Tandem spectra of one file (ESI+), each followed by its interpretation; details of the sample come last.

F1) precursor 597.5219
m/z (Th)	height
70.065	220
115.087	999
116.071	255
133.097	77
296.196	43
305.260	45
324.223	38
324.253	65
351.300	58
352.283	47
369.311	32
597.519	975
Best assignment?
Tentatively 5-amino-2-(9-undecanoyloxynonadecanoylamino)pentanoic acid, CCCCCCCCCCC(=O)OC(CCCCCCCCCC)CCCCCCCC(=O)NC(CCCN)C(=O)O or a related isomer (C35H68N2O5, [M+H]+). Retention time: 18.8 min.

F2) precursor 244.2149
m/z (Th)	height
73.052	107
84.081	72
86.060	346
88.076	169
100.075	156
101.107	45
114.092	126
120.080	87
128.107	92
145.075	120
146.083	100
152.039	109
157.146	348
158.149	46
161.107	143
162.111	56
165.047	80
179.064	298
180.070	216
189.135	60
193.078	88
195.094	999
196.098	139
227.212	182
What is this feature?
Unknown. Retention time: 18.2 min.

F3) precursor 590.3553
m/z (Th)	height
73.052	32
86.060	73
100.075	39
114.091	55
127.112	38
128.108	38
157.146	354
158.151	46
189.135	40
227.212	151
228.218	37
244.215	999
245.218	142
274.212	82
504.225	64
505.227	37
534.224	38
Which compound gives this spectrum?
Low-mass fragments fit 114.091 C6H12NO+, 86.060 C4H8NO+. Retention time: 18.8 min.

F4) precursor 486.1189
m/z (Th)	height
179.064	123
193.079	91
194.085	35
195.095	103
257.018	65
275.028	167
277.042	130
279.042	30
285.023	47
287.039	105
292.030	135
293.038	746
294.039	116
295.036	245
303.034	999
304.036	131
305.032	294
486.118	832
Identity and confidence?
Tentative formulas, best first: C19H24N3O10S+ (97% of fragment height). The first would be C19H23N3O10S as [M+H]+. Retention time: 18.1 min.

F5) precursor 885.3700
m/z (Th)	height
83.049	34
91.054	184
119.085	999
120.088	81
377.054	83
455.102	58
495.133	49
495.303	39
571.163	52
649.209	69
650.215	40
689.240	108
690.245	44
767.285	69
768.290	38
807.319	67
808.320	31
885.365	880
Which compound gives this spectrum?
Tentatively CC(C)(c1ccccc1)c1ccc(OP2(=O)OCC3(CO2)COP(=O)(Oc2ccc(C(C)(C)c4ccccc4)cc2C(C)(C)c2ccccc2)OC3)c(C(C)(C)c2ccccc2)c1 (C53H58O8P2, [M+H]+). This scan alone may not settle the call. Retention time: 17.9 min.
Chance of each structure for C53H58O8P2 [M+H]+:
  CC(C)(c1ccccc1)c1ccc(OP2(=O)OCC3(CO2)COP(=O)(Oc2ccc(C(C)(C)c4ccccc4)cc2C(C)(C)c2ccccc2)OC3)c(C(C)(C)c2ccccc2)c1 (0.52)
  other (0.48)

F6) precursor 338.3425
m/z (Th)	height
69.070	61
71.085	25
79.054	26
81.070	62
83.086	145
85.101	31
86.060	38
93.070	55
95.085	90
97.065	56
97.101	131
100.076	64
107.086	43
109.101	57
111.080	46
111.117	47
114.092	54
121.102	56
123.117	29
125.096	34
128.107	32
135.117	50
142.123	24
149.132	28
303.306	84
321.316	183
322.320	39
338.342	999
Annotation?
Neutral losses: NH3 to 321.316. Likely formula C22H43NO ([M+H]+, ion C22H44NO+). Likely class: Fatty Acyls. Retention time: 17.8 min.

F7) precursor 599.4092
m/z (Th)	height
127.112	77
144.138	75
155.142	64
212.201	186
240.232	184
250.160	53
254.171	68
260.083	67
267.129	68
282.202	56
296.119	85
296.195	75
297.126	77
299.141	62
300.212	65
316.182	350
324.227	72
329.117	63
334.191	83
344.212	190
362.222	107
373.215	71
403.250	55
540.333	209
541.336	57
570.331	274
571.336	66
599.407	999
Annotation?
Neutral losses: C3H9N to 540.333. Low-mass fragments fit 144.138 C8H18NO+, 127.112 C8H15O+. Retention time: 18.0 min.

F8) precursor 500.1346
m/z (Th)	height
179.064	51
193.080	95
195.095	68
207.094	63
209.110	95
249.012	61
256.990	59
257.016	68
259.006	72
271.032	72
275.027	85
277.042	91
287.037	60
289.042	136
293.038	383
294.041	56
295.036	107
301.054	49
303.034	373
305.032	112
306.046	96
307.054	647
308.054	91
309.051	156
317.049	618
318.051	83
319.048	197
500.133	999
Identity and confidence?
Tentative formulas, best first: C20H26N3O10S+ (100% of fragment height). Retention time: 18.4 min.

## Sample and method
Sample origin: Burkholderia
Instrument: impact
Sample metadata: genotype: wild type; extract: ethyl acetate; strain: Burkholderia cenocepacia K56-2; medium: LB
Project: Burkholderia trimethoprim LB
